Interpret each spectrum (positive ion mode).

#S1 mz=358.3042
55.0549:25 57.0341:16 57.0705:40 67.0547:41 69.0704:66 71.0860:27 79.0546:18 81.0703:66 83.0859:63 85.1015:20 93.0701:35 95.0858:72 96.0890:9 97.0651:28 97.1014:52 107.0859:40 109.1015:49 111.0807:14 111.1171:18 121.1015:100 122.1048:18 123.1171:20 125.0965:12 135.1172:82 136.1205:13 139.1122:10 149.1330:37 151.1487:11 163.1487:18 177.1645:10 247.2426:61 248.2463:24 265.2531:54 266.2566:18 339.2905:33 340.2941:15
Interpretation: Probably MG 18:1, C21H40O4, as [M+H]+. The selected precursor is its M+1 isotope peak. Retention time: 460 s.

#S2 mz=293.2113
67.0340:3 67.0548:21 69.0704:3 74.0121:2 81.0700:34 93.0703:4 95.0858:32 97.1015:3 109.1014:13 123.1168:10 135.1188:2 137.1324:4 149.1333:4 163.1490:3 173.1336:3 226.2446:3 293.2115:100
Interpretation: Composition C18H29O3+; not identified further. This scan alone may not settle the call. Retention time: 474 s.
Fragment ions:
67.0548 C5H7+
69.0704 C5H9+
81.0700 C6H9+
93.0703 C7H9+
95.0858 C7H11+ (loss of C11H18O3)
97.1015 C7H13+ (loss of C11H16O3)
109.1014 C8H13+ (loss of C10H16O3)
123.1168 C9H15+ (loss of C9H14O3)
137.1324 C10H17+ (loss of C8H12O3)
149.1333 C11H17+ (loss of C7H12O3)
163.1490 C12H19+ (loss of C6H10O3)
173.1336 C13H17+ (loss of C5H12O3)
293.2115 precursor

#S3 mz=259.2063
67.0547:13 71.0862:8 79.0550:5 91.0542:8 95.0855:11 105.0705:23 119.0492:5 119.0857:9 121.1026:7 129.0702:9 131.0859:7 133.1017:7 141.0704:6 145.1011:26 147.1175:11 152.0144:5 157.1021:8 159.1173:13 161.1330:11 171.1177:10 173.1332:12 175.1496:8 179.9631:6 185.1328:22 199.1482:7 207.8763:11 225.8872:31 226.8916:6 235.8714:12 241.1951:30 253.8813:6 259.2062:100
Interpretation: Composition C18H27O+; not identified further. Retention time: 391 s.
Fragment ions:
67.0547 C5H7+ (loss of C13H20O)
71.0862 C5H11+ (loss of C13H16O)
79.0550 C6H7+ (loss of C12H20O)
91.0542 C7H7+ (loss of C11H20O)
95.0855 C7H11+ (loss of C11H16O)
105.0705 C8H9+ (loss of C10H18O)
119.0492 C8H7O+ (loss of C10H20)
119.0857 C9H11+ (loss of C9H16O)
129.0702 C10H9+ (loss of C8H18O)
131.0859 C10H11+ (loss of C8H16O)
133.1017 C10H13+ (loss of C8H14O)
141.0704 C11H9+ (loss of C7H18O)
145.1011 C11H13+ (loss of C7H14O)
147.1175 C11H15+ (loss of C7H12O)
157.1021 C12H13+ (loss of C6H14O)
159.1173 C12H15+ (loss of C6H12O)
161.1330 C12H17+ (loss of C6H10O)
171.1177 C13H15+ (loss of C5H12O)
173.1332 C13H17+ (loss of C5H10O)
175.1496 C13H19+ (loss of C5H8O)
185.1328 C14H17+ (loss of C4H10O)
199.1482 C15H19+ (loss of C3H8O)
241.1951 C18H25+ (loss of H2O)
259.2062 precursor

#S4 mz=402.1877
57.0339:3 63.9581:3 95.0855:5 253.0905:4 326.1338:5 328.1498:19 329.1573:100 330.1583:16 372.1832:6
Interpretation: Ranked ion formulas (unconfirmed): C17H28N3O8+ (score 0.19, explains 73%). Retention time: 411 s.

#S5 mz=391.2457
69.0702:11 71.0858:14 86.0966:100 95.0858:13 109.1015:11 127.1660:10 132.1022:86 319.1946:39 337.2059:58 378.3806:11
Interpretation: By mass alone: 109.1015 C8H13+, 95.0858 C7H11+, 86.0966 C5H12N+, 71.0858 C5H11+, 69.0702 C5H9+. Retention time: 470 s.

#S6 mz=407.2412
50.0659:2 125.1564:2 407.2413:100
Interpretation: Best ion formula, uncertain: C21H36NaO6+. This scan alone may not settle the call. Retention time: 263 s.

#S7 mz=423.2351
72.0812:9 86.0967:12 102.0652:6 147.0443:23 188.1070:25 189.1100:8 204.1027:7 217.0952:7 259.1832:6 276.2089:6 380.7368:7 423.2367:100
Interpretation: C19H31N6O5+; most likely C19H30N6O5 as [M+H]+. No structure assigned. This scan alone may not settle the call. Retention time: 206 s.
Structure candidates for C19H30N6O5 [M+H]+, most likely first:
CC(NC(=O)C1CCCN1)C(=O)NC(C(=O)NC(Cc1cnc[nH]1)C(=O)O)C(C)C (in silico): 9%
CC(N)C(=O)N1CCCC1C(=O)NC(C(=O)NC(Cc1cnc[nH]1)C(=O)O)C(C)C (in silico): 5%
something else: 86%
Fragment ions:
72.0812 C4H10N+
86.0967 C5H12N+
147.0443 C9H7O2+
188.1070 C12H14NO+
204.1027 C12H14NO2+
423.2367 precursor

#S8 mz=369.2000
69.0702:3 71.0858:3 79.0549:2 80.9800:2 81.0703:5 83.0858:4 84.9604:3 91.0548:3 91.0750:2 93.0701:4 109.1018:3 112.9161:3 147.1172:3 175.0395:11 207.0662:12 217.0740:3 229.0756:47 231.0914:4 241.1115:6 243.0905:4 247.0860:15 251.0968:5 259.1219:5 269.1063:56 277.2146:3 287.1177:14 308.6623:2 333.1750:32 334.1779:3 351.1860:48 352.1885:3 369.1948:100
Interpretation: By mass alone: 109.1018 C8H13+, 93.0701 C7H9+, 91.0548 C7H7+, 83.0858 C6H11+, 81.0703 C6H9+, 69.0702 C5H9+. Retention time: 260 s.

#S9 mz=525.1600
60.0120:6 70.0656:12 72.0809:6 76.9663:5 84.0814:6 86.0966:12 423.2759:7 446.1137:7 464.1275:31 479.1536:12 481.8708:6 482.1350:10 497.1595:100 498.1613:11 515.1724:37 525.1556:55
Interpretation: Precursor loses CH2O2 to 479.1536. By mass alone: 86.0966 C5H12N+, 84.0814 C5H10N+, 72.0809 C4H10N+, 70.0656 C4H8N+. Retention time: 222 s.

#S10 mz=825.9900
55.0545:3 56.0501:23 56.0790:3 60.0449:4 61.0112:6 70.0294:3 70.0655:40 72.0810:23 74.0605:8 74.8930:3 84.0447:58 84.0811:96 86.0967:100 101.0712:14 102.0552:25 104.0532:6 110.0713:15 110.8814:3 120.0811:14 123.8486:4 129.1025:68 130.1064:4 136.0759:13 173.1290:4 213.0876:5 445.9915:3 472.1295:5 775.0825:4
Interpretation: By mass alone: 120.0811 C8H10N+, 110.0713 C5H8N3+, 102.0552 C4H8NO2+, 101.0712 C4H9N2O+, 86.0967 C5H12N+, 84.0811 C5H10N+, 84.0447 C4H6NO+, 74.0605 C3H8NO+, 72.0810 C4H10N+, 70.0655 C4H8N+, 56.0501 C3H6N+. Retention time: 286 s.

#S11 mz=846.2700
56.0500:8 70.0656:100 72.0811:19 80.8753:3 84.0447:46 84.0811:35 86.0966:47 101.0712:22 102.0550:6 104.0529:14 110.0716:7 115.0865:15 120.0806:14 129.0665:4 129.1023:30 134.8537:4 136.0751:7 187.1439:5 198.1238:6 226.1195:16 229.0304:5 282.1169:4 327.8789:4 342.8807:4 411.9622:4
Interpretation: By mass alone: 120.0806 C8H10N+, 115.0865 C5H11N2O+, 102.0550 C4H8NO2+, 101.0712 C4H9N2O+, 86.0966 C5H12N+, 84.0811 C5H10N+, 84.0447 C4H6NO+, 72.0811 C4H10N+, 70.0656 C4H8N+, 56.0500 C3H6N+. Retention time: 238 s.

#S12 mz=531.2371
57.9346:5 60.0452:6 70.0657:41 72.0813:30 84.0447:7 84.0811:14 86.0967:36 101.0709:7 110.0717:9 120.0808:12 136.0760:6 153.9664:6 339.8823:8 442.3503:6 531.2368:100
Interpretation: By mass alone: 120.0808 C8H10N+, 101.0709 C4H9N2O+, 86.0967 C5H12N+, 84.0811 C5H10N+, 84.0447 C4H6NO+, 72.0813 C4H10N+, 70.0657 C4H8N+, 60.0452 C2H6NO+. Retention time: 157 s.

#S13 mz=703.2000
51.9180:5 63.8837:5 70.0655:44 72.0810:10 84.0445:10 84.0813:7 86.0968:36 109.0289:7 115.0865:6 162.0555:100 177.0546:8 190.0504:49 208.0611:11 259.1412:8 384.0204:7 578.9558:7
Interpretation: By mass alone: 115.0865 C5H11N2O+, 109.0289 C6H5O2+, 86.0968 C5H12N+, 84.0813 C5H10N+, 84.0445 C4H6NO+, 72.0810 C4H10N+, 70.0655 C4H8N+. Ranked ion formulas (unconfirmed): C32H35N2O16+ (score 0.25, explains 88%). Retention time: 225 s.

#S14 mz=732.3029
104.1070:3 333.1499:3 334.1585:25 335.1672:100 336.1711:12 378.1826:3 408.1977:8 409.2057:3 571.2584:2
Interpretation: Ranked ion formulas (unconfirmed): C40H46NO12+ (score 0.46, explains 92%). Retention time: 353 s.

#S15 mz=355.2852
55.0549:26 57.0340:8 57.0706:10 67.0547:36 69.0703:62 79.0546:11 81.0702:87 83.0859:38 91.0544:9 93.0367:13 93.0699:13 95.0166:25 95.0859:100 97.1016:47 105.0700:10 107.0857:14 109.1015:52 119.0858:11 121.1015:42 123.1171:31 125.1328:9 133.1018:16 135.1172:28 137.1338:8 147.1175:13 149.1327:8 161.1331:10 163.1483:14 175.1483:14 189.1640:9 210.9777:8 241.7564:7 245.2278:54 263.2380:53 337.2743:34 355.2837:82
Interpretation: C21H39O4+; most likely C21H38O4 as [M+H]+. No structure assigned. Retention time: 517 s.
Fragment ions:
55.0549 C4H7+
57.0340 C3H5O+
57.0706 C4H9+
67.0547 C5H7+
69.0703 C5H9+
79.0546 C6H7+
81.0702 C6H9+
83.0859 C6H11+
91.0544 C7H7+
93.0699 C7H9+
95.0859 C7H11+
97.1016 C7H13+
105.0700 C8H9+
107.0857 C8H11+
109.1015 C8H13+
119.0858 C9H11+
121.1015 C9H13+
123.1171 C9H15+
125.1328 C9H17+
133.1018 C10H13+
135.1172 C10H15+
137.1338 C10H17+
147.1175 C11H15+
149.1327 C11H17+
161.1331 C12H17+ (loss of C9H22O4)
163.1483 C12H19+ (loss of C9H20O4)
175.1483 C13H19+ (loss of C8H20O4)
189.1640 C14H21+ (loss of C7H18O4)
245.2278 C18H29+ (loss of C3H10O4)
263.2380 C18H31O+ (loss of C3H8O3)
337.2743 C21H37O3+ (loss of H2O)
355.2837 precursor

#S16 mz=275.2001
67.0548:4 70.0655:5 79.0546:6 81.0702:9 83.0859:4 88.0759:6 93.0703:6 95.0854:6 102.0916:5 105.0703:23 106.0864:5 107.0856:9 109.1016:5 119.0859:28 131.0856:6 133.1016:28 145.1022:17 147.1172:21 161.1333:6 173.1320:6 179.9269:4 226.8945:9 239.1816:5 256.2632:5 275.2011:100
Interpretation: By mass alone: 161.1333 C12H17+, 147.1172 C11H15+, 145.1022 C11H13+, 133.1016 C10H13+, 131.0856 C10H11+, 119.0859 C9H11+, 109.1016 C8H13+, 107.0856 C8H11+, 105.0703 C8H9+, 95.0854 C7H11+, 93.0703 C7H9+, 83.0859 C6H11+, 81.0702 C6H9+, 79.0546 C6H7+, 70.0655 C4H8N+, 67.0548 C5H7+. Retention time: 280 s.

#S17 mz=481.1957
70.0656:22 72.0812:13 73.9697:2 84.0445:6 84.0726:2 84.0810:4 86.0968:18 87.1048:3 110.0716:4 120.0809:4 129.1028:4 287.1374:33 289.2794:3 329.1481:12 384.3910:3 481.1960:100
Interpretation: By mass alone: 129.1028 C6H13N2O+, 120.0809 C8H10N+, 86.0968 C5H12N+, 84.0810 C5H10N+, 84.0445 C4H6NO+, 72.0812 C4H10N+, 70.0656 C4H8N+. Retention time: 188 s.

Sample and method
Source: Mus musculus
Instrument: Q Exactive
Preparation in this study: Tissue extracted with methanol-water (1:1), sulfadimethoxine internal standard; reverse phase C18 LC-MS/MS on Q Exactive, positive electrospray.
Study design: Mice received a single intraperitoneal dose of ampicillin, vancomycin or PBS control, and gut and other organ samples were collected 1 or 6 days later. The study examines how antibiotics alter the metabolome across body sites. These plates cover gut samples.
Extract: methanol-water (1:1)
Method: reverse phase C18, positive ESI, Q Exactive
Material: stomach
Project: ABX 3D Mouse Plates 1-16
